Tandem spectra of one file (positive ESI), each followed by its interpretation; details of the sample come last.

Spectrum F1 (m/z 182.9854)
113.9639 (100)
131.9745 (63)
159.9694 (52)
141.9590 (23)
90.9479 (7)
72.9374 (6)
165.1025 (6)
Reads as inorganic or metal-containing ion. RT 11.6 min. Collision energy 30.

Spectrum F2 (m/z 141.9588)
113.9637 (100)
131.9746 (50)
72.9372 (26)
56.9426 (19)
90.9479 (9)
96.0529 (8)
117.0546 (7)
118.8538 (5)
Reads as inorganic or metal-containing ion. RT 11.6 min. Collision energy 30.

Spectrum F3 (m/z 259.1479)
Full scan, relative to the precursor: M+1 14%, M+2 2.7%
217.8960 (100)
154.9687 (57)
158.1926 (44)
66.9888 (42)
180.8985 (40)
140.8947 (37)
Reads as inorganic or metal-containing ion. A better scan would help confirm this. RT 11.6 min. Collision energy 30.

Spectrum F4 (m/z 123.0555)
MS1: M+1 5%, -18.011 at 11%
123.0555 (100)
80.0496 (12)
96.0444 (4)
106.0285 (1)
Likely Nicotinamide, NC(=O)c1cccnc1 (C6H6N2O, [M+H]+). Class: Pyridines and derivatives. RT 11.6 min. Collision energy 30.
Peak assignments: m/z 80.0496 C5H6N+; m/z 96.0444 C5H6NO+; m/z 106.0285 C6H4NO+; m/z 123.0555 C6H7N2O+ (precursor)
Chance of each structure for C6H6N2O [M+H]+: Nicotinamide, NC(=O)c1cccnc1 0.75; other 0.25

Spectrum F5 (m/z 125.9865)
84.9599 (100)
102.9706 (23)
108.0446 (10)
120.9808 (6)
Reads as calcium adduct ion (CaC3H4NO2+). RT 11.6 min. Collision energy 30.

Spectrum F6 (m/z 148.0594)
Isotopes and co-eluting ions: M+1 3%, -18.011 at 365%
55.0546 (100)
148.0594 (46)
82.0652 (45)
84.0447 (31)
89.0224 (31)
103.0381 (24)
Precursor loses CH3NO to 103.0381. Low-mass fragments fit 84.0447 C4H6NO+, 82.0652 C5H8N+. No formula scored well. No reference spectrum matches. RT 11.7 min. Collision energy 30.

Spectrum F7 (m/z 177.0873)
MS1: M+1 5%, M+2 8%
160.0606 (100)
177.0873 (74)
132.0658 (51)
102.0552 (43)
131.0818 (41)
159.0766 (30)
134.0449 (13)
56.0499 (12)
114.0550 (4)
Likely 2-[2-aminoethyl(carboxymethyl)amino]acetic acid, NCCN(CC(=O)O)CC(=O)O (C6H12N2O4, [M+H]+). Class: Carboxylic acids and derivatives. RT 11.7 min. Collision energy 30.
Peak assignments: m/z 56.0499 C3H6N+; m/z 102.0552 C4H8NO2+; m/z 114.0550 C5H8NO2+; m/z 131.0818 C5H11N2O2+; m/z 132.0658 C5H10NO3+; m/z 134.0449 C4H8NO4+; m/z 159.0766 C6H11N2O3+; m/z 160.0606 C6H10NO4+; m/z 177.0873 C6H13N2O4+ (precursor)
Chance of each structure for C6H12N2O4 [M+H]+: 2-[2-aminoethyl(carboxymethyl)amino]acetic acid, NCCN(CC(=O)O)CC(=O)O 0.71; Ethylenediaminediacetic acid, O=C(O)CNCCNCC(=O)O 0.04; other 0.25

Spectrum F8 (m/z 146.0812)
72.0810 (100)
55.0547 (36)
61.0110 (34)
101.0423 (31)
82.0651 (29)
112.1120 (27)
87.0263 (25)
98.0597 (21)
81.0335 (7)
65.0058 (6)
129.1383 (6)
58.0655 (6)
Ion C6H12NO3+, likely [M+H]+ of C6H11NO3; structure open. Class: Carboxylic acids and derivatives. The spectrum may be mixed. RT 11.7 min. Collision energy 30.
Peak assignments: m/z 55.0547 C4H7+; m/z 58.0655 C3H8N+; m/z 72.0810 C4H10N+; m/z 81.0335 C5H5O+; m/z 82.0651 C5H8N+; m/z 98.0597 C5H8NO+
Chance of each structure for C6H11NO3 [M+H]+: 2-formamido-3-methylbutanoic acid, CC(C)C(NC=O)C(=O)O 0.07; 3-amino-4-methyl-2-oxopentanoic acid, CC(C)C(N)C(=O)C(=O)O 0.05; N-Isobutyrylglycine, CC(C)C(=O)NCC(=O)O 0.04; other 0.84

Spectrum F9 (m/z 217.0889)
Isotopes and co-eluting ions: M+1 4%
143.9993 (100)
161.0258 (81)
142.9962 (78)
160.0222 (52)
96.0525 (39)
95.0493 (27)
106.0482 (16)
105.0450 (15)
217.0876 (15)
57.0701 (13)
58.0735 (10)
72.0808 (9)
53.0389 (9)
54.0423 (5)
Reads as magnesium adduct ion (MgC4H16N3O4Na+). RT 11.7 min. Collision energy 30.

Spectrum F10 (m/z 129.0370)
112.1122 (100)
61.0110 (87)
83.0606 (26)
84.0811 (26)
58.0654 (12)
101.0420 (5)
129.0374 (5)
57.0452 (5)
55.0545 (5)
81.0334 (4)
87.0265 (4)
Low-mass fragments fit 83.0606 C4H7N2+. No formula scored well. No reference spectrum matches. The spectrum may be mixed. RT 11.7 min. Collision energy 30.

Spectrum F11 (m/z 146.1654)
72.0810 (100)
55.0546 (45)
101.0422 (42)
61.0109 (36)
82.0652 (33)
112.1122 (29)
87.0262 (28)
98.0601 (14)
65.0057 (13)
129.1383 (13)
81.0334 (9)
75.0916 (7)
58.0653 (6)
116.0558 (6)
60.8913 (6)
[M+H]+ of C7H19N3; best candidate, uncertain: spermidine, NCCCCNCCCN. The spectrum may be mixed. RT 11.7 min. Collision energy 30.

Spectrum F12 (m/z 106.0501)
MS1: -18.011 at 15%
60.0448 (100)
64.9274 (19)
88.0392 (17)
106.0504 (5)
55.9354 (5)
[M+H]+ of C3H7NO3; best candidate, uncertain: SERINE, NC(CO)C(=O)O. Class: Carboxylic acids and derivatives. RT 11.7 min. Collision energy 30.
Peak assignments: m/z 60.0448 C2H6NO+; m/z 88.0392 C3H6NO2+; m/z 106.0504 C3H8NO3+ (precursor)
Chance of each structure for C3H7NO3 [M+H]+: SERINE, NC(CO)C(=O)O 0.62; other 0.38

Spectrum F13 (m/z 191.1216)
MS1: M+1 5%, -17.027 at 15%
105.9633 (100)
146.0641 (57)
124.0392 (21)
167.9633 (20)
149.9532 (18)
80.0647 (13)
Reads as inorganic or metal-containing ion. A better scan would help confirm this. RT 11.7 min. Collision energy 30.

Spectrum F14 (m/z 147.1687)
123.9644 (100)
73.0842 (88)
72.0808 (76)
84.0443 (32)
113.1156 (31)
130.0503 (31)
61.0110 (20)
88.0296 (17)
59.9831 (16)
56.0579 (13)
The ion is C7H20N3+. What was isolated is the M+1 isotope of that ion. The spectrum may be mixed. RT 11.7 min. Collision energy 30.

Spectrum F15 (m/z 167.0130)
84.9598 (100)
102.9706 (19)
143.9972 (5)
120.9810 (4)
Reads as inorganic or metal-containing ion. RT 11.7 min. Collision energy 30.

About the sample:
Sample origin: Arabidopsis thaliana
MS platform: Thermo Q Exactive HF hybrid Orbitrap
Run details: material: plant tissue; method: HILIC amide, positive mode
Study: Arabidopsis Nit1 knockout metabolomics
Accession: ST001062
